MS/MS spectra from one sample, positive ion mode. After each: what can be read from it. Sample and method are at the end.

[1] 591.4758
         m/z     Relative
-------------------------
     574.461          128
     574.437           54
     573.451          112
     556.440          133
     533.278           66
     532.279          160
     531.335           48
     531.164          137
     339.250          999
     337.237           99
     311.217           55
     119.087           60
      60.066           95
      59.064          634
Losses from the precursor: H2O + NH3 to 556.440. By mass alone: 119.087 C9H11+. Formula: undetermined. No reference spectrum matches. Elutes at 2.2 min.

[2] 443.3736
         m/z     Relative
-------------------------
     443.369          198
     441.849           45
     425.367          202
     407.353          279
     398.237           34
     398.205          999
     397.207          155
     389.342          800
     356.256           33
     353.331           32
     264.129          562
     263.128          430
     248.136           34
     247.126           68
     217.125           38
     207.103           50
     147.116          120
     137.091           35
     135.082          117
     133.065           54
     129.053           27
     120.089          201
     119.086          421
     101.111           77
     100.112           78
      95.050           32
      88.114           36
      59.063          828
Losses from the precursor: 2 H2O to 407.353, 3 H2O to 389.342. By mass alone: 147.116 C11H15+, 119.086 C9H11+, 100.112 C6H14N+. Formula: undetermined. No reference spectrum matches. Elutes at 1.0 min.

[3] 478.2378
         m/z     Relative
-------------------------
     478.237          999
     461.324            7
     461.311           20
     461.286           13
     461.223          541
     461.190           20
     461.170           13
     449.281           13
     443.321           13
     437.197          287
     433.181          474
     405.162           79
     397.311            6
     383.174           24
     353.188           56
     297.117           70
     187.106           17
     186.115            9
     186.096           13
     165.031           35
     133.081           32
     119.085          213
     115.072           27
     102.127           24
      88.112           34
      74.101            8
Losses from the precursor: C2H7N to 433.181. By mass alone: 119.085 C9H11+, 88.112 C5H14N+. Formula: undetermined. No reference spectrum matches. Elutes at 0.9 min.

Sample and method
Organism or sample type: Homo sapiens
Study design: Plasma untargeted metabolomics and lipidomics of scleroderma patients at low or high risk of pulmonary arterial hypertension (PAH) compared with healthy controls. High-risk patients underwent catheterization and were classed as normal, borderline or PAH. Blood was drawn at rest and at peak exercise.
Method: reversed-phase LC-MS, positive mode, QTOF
Treatment: rest
Material: plasma
Clinical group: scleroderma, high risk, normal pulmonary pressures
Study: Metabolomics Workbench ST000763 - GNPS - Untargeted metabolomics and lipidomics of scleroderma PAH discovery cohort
Tags: Metabolomics Workbench, ST000763, MS analysis
Accession: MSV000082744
